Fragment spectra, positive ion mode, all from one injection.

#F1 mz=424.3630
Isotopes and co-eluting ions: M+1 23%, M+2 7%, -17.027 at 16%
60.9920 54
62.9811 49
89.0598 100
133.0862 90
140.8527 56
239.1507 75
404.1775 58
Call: Tentatively Laureth-5, CCCCCCCCCCCCOCCOCCOCCOCCOCCO or a related isomer (C22H46O6, [M+NH4]+). Elutes at 25.6 min. Energy setting: 30.
Peak formulas, by exact mass: 60.9920 CHO3+
Possible structures for C22H46O6 [M+NH4]+ (probability): 0.70 Laureth-5, CCCCCCCCCCCCOCCOCCOCCOCCOCCO; 0.30 other

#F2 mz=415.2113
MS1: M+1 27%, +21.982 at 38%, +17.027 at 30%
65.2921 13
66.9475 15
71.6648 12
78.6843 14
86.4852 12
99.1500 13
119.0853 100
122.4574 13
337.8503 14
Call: Composition C24H31O6+; not identified further. Some main peaks are unassigned, so the spectrum may be mixed. Elutes at 25.6 min. Energy setting: 30.

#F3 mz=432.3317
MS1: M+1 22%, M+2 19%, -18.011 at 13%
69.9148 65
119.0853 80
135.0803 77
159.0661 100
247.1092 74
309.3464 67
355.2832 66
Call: Best ion formula, uncertain: C23H46NO6+. A better scan would help confirm this. Elutes at 25.6 min. Energy setting: 30.

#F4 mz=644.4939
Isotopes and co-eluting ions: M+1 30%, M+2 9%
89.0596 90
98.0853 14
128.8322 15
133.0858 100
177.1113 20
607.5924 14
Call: Likely formula C32H66O11 ([M+NH4]+, ion C32H70NO11+). Likely class: Organooxygen compounds. Elutes at 25.6 min. Energy setting: 30.
Peak formulas, by exact mass: 177.1113 C8H17O4+; 133.0858 C6H13O3+; 89.0596 C4H9O2+
Possible structures for C32H66O11 [M+NH4]+ (probability): 0.37 CCCCCCCCCCCCOCCOCCOCCOCCOCCOCCOCCOCCOCCOCCO; 0.06 CC(C)CC(C)CC(CC(C)C)OCCOCCOCCOCCOCCOCCOCCOCCOCCOCCO; 0.04 CCCCCCCCCCC(C)OCCOCCOCCOCCOCCOCCOCCOCCOCCOCCO (in silico); 0.53 other

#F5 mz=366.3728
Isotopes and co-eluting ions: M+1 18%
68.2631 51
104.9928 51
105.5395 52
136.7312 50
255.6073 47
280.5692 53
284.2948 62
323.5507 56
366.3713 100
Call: Best ion formula, uncertain: C24H48NO+. A better scan would help confirm this. Some main peaks are unassigned, so the spectrum may be mixed. Elutes at 25.6 min. Energy setting: 30.

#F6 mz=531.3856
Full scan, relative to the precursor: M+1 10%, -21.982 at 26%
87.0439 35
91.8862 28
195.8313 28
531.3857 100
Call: Composition C27H56NaO8+; not identified further. Another ion of the same compound would help confirm this. Elutes at 25.6 min. Energy setting: 30.

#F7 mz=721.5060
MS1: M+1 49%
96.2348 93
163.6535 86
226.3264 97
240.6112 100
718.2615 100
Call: Best ion formula, uncertain: C36H74NaO12+. Another ion of the same compound would help confirm this. Some main peaks are unassigned, so the spectrum may be mixed. Elutes at 25.6 min. Energy setting: 30.

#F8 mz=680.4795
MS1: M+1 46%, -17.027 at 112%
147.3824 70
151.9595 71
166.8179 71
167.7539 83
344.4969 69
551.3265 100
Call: Best ion formula, uncertain: C42H67NO4P+. A better scan would help confirm this. Some main peaks are unassigned, so the spectrum may be mixed. Elutes at 25.6 min. Energy setting: 30.

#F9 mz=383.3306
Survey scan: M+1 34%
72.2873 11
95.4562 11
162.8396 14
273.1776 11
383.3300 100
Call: Composition C27H43O+; not identified further. A better scan would help confirm this. Elutes at 25.6 min. Energy setting: 30.

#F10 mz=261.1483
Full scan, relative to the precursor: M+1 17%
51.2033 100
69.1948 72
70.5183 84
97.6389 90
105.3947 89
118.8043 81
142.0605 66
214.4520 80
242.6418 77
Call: Composition C16H21O3+; not identified further. Another ion of the same compound would help confirm this. Some main peaks are unassigned, so the spectrum may be mixed. Elutes at 25.6 min. Energy setting: 30.

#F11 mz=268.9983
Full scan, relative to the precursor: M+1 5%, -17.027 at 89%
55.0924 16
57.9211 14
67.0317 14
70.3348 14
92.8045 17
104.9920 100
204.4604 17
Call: Likely salt cluster ion: C6H9O6Na4+. A better scan would help confirm this. Elutes at 25.6 min. Energy setting: 30.

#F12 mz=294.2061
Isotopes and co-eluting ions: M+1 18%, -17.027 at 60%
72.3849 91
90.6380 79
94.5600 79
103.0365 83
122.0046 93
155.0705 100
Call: Best ion formula, uncertain: C17H28NO3+. Some main peaks are unassigned, so the spectrum may be mixed. Elutes at 25.6 min. Energy setting: 30.

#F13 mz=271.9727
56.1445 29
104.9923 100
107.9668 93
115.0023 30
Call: Likely salt cluster ion: C4H6NO7Na4+. Elutes at 25.6 min. Energy setting: 30.

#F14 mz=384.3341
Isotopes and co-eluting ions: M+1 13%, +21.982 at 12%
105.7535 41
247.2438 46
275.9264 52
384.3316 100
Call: Best ion formula, uncertain: C27H43O+. What was isolated is the M+1 isotope of that ion. Elutes at 25.6 min. Energy setting: 30.

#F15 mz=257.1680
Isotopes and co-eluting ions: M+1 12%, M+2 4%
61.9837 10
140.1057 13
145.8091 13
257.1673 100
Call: Best ion formula, uncertain: C13H25N2OS+. A better scan would help confirm this. Elutes at 25.6 min. Energy setting: 30.

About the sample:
Mass spectrometer: Thermo Orbitrap ID-X Tribrid
Sample: method: positive mode lipidomics, C18; run type: pooled QC; chromatography: Reversed phase; Thermo Accucore Vanquish C18+ UHPLC (100 x 2.1mm, 1.5um); material: Worms
Study: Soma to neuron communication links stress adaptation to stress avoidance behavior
